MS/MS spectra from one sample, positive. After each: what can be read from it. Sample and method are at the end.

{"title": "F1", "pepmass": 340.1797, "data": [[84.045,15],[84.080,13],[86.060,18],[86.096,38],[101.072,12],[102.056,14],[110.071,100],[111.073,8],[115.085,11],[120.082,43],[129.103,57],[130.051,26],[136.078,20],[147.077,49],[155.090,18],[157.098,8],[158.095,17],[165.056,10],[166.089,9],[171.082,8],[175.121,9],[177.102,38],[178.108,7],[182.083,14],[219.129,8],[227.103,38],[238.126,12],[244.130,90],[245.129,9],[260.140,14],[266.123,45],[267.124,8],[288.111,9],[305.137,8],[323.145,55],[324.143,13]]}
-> By mass alone: 129.103 C6H13N2O+, 102.056 C4H8NO2+, 86.096 C5H12N+, 86.060 C4H8NO+, 84.080 C5H10N+, 84.045 C4H6NO+. Eluted at 58 s.

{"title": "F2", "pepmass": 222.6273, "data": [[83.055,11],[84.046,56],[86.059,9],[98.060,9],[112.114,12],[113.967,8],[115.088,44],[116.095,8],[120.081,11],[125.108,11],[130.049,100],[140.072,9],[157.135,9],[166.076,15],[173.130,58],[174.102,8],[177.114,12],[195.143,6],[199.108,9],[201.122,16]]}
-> Unassigned. Eluted at 57 s.

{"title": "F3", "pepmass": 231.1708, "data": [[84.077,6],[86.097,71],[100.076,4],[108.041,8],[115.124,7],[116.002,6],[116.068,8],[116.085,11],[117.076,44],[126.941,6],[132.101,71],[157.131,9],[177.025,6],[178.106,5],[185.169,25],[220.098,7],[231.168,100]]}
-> Ion C11H23N2O3+, likely [M+H]+ of C11H22N2O3; structure open. Likely class: Carboxylic acids and derivatives. This scan alone may not settle the call. (p = 0.76). Eluted at 60 s.
Assigned peaks: 231.168 = precursor; 132.101 = C6H14NO2+ (loss of C5H9NO); 100.076 = C5H10NO+; 86.097 = C5H12N+

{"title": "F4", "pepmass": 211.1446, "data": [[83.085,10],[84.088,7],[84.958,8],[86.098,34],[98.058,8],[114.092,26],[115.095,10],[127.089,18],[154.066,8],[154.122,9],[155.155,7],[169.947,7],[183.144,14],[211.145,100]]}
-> The ion is C11H19N2O2+. Eluted at 60 s.

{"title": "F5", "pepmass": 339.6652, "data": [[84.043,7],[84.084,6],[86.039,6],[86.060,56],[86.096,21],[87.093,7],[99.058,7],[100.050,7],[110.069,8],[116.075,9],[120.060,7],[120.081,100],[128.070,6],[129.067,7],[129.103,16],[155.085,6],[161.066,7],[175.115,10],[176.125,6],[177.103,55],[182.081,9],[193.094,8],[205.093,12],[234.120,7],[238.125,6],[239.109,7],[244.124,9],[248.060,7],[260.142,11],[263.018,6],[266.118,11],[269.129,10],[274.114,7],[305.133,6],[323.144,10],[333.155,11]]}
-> By mass alone: 120.081 C8H10N+, 86.096 C5H12N+, 86.060 C4H8NO+. Eluted at 61 s.

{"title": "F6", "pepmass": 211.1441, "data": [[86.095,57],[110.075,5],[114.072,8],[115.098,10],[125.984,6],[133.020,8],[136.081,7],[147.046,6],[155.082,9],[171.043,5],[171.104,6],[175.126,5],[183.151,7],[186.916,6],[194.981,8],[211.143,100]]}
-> Ion C11H19N2O2+, likely [M+H]+ of C11H18N2O2; structure open. (p = 0.84). Eluted at 61 s.
Assigned peaks: 211.143 = precursor; 155.082 = C7H11N2O2+ (loss of C4H8); 86.095 = C5H12N+

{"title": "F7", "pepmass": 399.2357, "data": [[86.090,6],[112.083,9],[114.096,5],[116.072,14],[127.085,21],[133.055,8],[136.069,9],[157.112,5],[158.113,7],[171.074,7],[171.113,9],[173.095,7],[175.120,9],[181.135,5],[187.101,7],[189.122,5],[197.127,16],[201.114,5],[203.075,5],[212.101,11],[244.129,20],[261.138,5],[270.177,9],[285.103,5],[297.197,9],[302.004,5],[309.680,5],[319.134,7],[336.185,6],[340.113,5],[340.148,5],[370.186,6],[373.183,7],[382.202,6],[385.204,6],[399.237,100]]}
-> The ion is C17H31N6O5+. This scan alone may not settle the call. Eluted at 60 s.

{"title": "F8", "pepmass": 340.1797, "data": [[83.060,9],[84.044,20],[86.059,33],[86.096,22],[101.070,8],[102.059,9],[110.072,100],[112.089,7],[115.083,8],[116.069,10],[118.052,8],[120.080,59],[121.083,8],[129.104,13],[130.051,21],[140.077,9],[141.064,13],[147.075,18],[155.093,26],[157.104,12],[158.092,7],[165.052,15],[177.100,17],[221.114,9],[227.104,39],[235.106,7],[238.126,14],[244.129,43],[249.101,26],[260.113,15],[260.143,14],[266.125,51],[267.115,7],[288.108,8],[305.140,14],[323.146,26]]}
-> Losses from the precursor: H2O + NH3 to 305.140. By mass alone: 147.075 C5H11N2O3+, 120.080 C8H10N+, 101.070 C4H9N2O+, 86.096 C5H12N+, 86.059 C4H8NO+, 83.060 C4H7N2+. Eluted at 57 s.

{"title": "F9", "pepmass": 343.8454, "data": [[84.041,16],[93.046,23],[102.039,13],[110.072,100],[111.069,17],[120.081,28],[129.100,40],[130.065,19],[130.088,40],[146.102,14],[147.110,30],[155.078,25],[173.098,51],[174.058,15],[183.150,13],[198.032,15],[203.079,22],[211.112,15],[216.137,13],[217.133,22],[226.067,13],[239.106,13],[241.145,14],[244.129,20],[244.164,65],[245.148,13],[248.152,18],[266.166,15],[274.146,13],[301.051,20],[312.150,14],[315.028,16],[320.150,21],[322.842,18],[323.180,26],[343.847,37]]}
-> By mass alone: 130.065 C9H8N+, 120.081 C8H10N+. Eluted at 59 s.

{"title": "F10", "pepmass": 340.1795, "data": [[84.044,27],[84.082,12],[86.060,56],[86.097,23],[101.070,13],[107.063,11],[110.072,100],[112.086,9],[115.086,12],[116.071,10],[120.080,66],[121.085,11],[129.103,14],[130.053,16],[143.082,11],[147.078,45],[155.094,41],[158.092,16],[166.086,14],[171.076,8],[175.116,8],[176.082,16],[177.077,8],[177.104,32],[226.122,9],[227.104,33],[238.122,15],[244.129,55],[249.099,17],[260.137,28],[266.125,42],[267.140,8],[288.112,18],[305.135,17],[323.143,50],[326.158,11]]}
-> [M+H]+ of C18H21N5O2; probably Alogliptin, Cn1c(=O)cc(N2CCCC(N)C2)n(Cc2ccccc2C#N)c1=O or a near isomer. This scan alone may not settle the call. (p = 0.70). Eluted at 57 s.
Ranked candidates for C18H21N5O2 [M+H]+: Alogliptin, Cn1c(=O)cc(N2CCCC(N)C2)n(Cc2ccccc2C#N)c1=O 0.36; none of these 0.64
Assigned peaks: 260.137 = C14H18N3O2+ (loss of C4H4N2); 249.099 = C14H11N5+•; 238.122 = C16H16NO+; 226.122 = C15H16NO+; 177.077 = C8H9N4O+; 176.082 = C9H10N3O+; 166.086 = C9H12NO2+; 158.092 = C6H12N3O2+; 147.078 = C8H9N3+•; 143.082 = C6H11N2O2+; 130.053 = C8H6N2+•; 129.103 = C6H13N2O+; 120.080 = C8H10N+; 116.071 = C5H10NO2+; 115.086 = C5H11N2O+; 112.086 = C5H10N3+; 101.070 = C4H9N2O+; 86.097 = C5H12N+; 86.060 = C4H8NO+; 84.082 = C5H10N+; 84.044 = C4H6NO+

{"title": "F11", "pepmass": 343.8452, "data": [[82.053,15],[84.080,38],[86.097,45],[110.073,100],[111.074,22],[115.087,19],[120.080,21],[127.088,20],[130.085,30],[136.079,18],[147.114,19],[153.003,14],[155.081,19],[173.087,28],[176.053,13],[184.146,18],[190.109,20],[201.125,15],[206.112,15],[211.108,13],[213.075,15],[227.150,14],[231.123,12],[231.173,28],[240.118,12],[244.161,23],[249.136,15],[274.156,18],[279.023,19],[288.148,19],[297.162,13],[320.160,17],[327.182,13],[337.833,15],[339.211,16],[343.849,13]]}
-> By mass alone: 120.080 C8H10N+, 115.087 C5H11N2O+, 86.097 C5H12N+, 84.080 C5H10N+. Eluted at 62 s.

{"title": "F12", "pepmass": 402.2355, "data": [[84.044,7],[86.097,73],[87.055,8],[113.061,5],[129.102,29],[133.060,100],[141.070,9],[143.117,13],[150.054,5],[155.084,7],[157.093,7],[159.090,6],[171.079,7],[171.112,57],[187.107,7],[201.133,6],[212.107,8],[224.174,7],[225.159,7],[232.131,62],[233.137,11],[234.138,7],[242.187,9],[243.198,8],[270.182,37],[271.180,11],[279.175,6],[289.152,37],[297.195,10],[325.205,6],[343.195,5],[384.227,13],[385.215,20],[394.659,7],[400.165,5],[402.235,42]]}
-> Ion C17H32N5O6+, likely [M+H]+ of C17H31N5O6; structure open. This scan alone may not settle the call. (p = 0.87). Eluted at 62 s.
Assigned peaks: 402.235 = precursor; 343.195 = C15H27N4O5+ (loss of C2H5NO); 325.205 = C12H29N4O6+ (loss of C5H3N); 271.180 = C15H21N5+•; 225.159 = C12H21N2O2+; 224.174 = C12H22N3O+; 212.107 = C14H14NO+; 201.133 = C8H17N4O2+; 187.107 = C8H15N2O3+; 171.112 = C8H15N2O2+; 155.084 = C12H11+; 150.054 = C8H8NO2+; 143.117 = C7H15N2O+; 141.070 = C11H9+; 133.060 = C4H9N2O3+; 129.102 = C6H13N2O+; 87.055 = C3H7N2O+; 86.097 = C5H12N+; 84.044 = C4H6NO+

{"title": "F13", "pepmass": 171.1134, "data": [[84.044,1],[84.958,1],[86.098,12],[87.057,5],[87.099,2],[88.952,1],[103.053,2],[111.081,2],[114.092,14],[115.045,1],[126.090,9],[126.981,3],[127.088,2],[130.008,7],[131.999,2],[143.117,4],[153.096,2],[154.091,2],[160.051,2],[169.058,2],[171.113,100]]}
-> Ion C8H15N2O2+, likely [M+H]+ of C8H14N2O2; structure open. Eluted at 62 s.

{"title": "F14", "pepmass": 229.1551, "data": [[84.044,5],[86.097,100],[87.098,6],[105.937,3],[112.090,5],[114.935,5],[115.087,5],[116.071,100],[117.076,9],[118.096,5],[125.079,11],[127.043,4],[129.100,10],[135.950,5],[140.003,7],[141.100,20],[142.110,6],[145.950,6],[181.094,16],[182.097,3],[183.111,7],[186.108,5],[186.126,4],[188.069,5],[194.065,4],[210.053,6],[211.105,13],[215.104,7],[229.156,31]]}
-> Ion C11H21N2O3+, likely [M+H]+ of C11H20N2O3; structure open. Likely class: Carboxylic acids and derivatives. (p = 0.88). Eluted at 57 s.
Ranked candidates for C11H20N2O3 [M+H]+: Leucylproline, CC(C)CC(N)C(=O)N1CCCC1C(=O)O 0.14; H-Ile-Pro-OH, CCC(C)C(N)C(=O)N1CCCC1C(=O)O 0.11; none of these 0.75
Assigned peaks: 229.156 = precursor; 116.071 = C5H10NO2+; 115.087 = C5H11N2O+; 86.097 = C5H12N+; 84.044 = C4H6NO+

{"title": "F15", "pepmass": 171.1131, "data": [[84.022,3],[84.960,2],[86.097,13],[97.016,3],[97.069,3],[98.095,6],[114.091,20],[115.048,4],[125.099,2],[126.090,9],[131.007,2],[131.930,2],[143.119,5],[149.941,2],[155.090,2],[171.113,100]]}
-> Ion C8H15N2O2+, likely [M+H]+ of C8H14N2O2; structure open. Likely class: Carboxylic acids and derivatives. This scan alone may not settle the call. (p = 0.93). Eluted at 63 s.
Ranked candidates for C8H14N2O2 [M+H]+: CCC(C)C1NC(=O)CNC1=O 0.21; 3-(2-methylpropyl)piperazine-2,5-dione, CC(C)CC1NC(=O)CNC1=O 0.16; 3,3-diethylpiperazine-2,5-dione, CCC1(CC)NC(=O)CNC1=O 0.07; 3-butylpiperazine-2,5-dione, CCCCC1NC(=O)CNC1=O 0.04; none of these 0.52
Assigned peaks: 171.113 = precursor; 126.090 = C7H12NO+ (loss of CH3NO); 114.091 = C6H12NO+ (loss of C2H3NO); 98.095 = C6H12N+ (loss of C2H3NO2); 97.016 = C4H3NO2+•; 86.097 = C5H12N+ (loss of C3H3NO2)

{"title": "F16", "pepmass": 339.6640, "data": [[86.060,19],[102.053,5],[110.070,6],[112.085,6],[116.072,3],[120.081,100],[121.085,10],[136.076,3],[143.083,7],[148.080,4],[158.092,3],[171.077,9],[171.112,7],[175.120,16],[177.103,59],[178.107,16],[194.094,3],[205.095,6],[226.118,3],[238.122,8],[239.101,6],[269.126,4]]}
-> By mass alone: 120.081 C8H10N+, 86.060 C4H8NO+. Eluted at 63 s.

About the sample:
Source given for the study: Homo sapiens
MS platform: maXis
Extract: SPE, 100% methanol elution
Medium: brain heart infusion broth
Strain: Ralstonia sp. 5 2 56FAA
Method: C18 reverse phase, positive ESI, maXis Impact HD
Material: culture supernatant
Setting: aerobic
Project: HMP cultures full set
Keywords: bacteria, cultures, gut
Repository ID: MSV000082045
